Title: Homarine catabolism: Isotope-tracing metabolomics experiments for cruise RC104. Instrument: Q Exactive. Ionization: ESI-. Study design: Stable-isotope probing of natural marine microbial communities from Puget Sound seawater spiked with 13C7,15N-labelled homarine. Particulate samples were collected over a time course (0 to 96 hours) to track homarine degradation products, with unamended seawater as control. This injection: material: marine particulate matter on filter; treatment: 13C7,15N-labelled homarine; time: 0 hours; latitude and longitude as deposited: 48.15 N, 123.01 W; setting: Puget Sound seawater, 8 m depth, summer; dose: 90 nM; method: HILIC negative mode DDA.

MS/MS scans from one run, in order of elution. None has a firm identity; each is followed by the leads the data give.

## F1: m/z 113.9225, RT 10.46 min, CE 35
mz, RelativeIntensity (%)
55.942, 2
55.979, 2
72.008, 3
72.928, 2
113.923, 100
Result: Reads as inorganic or metal-containing ion. (p = 0.65)

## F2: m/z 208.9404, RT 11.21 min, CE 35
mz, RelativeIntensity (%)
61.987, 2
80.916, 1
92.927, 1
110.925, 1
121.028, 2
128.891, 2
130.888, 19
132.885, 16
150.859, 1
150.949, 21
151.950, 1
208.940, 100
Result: Reads as inorganic or metal-containing ion. (p = 0.65) The spectrum may be mixed.

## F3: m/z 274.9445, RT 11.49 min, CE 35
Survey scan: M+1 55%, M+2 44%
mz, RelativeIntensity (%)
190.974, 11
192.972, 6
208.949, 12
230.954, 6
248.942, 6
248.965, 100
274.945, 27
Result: Reads as inorganic or metal-containing ion. (p = 0.80)

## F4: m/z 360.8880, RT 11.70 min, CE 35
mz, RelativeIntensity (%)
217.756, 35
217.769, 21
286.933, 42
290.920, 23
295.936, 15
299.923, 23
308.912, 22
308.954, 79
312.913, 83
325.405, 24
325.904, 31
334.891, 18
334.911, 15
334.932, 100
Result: Reads as inorganic or metal-containing ion. (p = 0.65)

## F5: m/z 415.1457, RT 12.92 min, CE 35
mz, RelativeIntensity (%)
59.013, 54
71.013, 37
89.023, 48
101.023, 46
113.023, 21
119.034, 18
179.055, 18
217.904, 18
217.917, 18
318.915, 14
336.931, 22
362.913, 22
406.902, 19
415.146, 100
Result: Ion formula probably C15H27O13-.

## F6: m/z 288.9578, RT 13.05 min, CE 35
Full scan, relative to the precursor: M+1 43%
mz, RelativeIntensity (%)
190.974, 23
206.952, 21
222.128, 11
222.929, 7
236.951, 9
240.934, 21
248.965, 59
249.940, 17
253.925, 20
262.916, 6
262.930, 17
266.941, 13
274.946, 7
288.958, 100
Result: Reads as inorganic or metal-containing ion. (p = 0.80)

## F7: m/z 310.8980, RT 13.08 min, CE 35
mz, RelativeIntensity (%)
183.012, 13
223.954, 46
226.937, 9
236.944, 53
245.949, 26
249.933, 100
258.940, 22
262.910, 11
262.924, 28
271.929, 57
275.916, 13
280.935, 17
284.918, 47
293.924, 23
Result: Reads as inorganic or metal-containing ion. (p = 0.80)

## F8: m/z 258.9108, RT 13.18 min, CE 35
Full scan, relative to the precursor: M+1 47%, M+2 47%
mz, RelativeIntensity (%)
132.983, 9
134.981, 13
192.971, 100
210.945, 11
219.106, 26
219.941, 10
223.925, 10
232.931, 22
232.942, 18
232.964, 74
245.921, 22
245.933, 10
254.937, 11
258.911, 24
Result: Reads as inorganic or metal-containing ion. (p = 0.80)

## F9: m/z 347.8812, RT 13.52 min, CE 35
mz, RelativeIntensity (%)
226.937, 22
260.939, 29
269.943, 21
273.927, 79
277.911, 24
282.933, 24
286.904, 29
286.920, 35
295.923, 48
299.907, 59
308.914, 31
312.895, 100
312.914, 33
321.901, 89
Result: Reads as inorganic or metal-containing ion. (p = 0.65)

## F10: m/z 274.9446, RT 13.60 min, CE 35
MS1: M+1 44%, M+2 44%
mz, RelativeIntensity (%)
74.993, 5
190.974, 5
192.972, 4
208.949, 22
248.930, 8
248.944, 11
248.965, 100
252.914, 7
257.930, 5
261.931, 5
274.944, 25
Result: Reads as inorganic or metal-containing ion. (p = 0.80)

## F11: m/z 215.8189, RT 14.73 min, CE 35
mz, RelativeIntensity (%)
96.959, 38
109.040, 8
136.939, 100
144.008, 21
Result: Reads as inorganic or metal-containing ion. (p = 0.65) The spectrum may be mixed.

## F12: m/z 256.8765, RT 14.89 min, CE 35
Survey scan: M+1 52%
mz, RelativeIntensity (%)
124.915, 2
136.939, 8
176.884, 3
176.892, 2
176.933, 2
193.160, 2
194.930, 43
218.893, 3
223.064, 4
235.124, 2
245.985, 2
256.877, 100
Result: Reads as inorganic or metal-containing ion. (p = 0.65)

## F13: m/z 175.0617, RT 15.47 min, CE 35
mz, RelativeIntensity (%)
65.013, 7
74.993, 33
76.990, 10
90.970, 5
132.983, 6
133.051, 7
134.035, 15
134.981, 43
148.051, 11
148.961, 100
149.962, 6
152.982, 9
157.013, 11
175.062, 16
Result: Ion formula probably C7H11O5-. Much of the strong signal is not assigned to this ion. The spectrum may be mixed.

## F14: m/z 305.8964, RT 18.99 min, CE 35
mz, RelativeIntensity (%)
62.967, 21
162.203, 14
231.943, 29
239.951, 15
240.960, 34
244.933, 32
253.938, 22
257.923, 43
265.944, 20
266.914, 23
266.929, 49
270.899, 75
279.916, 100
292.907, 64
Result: Reads as inorganic or metal-containing ion. (p = 0.80)

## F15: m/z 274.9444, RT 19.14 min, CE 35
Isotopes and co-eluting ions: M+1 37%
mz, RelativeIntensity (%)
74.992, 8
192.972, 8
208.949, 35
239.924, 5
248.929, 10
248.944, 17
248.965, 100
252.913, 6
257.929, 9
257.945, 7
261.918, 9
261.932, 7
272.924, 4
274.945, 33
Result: Reads as inorganic or metal-containing ion. (p = 0.80)

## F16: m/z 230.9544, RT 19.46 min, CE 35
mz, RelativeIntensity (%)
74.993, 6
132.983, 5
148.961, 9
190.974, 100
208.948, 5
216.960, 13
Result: Reads as inorganic or metal-containing ion. (p = 0.80) The spectrum may be mixed.

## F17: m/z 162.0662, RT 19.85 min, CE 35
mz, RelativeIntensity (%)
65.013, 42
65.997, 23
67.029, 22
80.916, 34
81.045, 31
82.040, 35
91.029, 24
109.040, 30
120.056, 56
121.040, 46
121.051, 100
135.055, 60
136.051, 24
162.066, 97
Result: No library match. Formula: undetermined. Mass differences fit HCN to 135.055, C2H2O to 120.056. By mass alone: 121.051 C4H9O4-.

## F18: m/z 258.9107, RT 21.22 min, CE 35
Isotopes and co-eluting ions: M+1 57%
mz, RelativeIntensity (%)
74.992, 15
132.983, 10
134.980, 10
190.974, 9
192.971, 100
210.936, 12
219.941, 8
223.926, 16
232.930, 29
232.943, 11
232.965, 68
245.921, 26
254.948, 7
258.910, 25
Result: Reads as inorganic or metal-containing ion. (p = 0.80)

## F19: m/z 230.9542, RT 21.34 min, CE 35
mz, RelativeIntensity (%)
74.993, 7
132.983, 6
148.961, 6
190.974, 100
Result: Reads as inorganic or metal-containing ion. (p = 0.80)

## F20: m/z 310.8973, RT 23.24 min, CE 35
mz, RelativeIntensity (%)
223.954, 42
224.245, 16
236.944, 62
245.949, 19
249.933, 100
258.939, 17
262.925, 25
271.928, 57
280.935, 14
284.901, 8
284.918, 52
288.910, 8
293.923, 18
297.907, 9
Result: Reads as inorganic or metal-containing ion. (p = 0.80)

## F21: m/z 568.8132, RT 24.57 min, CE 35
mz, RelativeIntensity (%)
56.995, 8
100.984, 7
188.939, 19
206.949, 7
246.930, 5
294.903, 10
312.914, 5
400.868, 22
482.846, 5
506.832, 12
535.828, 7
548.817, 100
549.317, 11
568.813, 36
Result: Reads as inorganic or metal-containing ion. (p = 0.80)

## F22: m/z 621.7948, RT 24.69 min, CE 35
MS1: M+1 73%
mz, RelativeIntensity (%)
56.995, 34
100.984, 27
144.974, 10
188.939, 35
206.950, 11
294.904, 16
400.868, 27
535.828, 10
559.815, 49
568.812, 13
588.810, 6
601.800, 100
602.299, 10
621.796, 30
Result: Reads as inorganic or metal-containing ion. (p = 0.80)

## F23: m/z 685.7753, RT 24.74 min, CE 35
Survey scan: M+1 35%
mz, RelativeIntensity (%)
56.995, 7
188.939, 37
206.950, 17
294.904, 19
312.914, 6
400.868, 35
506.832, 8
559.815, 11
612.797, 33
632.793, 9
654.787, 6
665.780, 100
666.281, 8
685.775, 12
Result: Reads as inorganic or metal-containing ion. (p = 0.80)

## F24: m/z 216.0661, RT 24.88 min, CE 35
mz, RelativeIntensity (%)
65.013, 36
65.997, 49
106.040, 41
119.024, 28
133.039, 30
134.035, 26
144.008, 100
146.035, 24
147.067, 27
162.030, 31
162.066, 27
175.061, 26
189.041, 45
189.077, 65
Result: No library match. Formula: undetermined. By mass alone: 147.067 C6H11O4-.
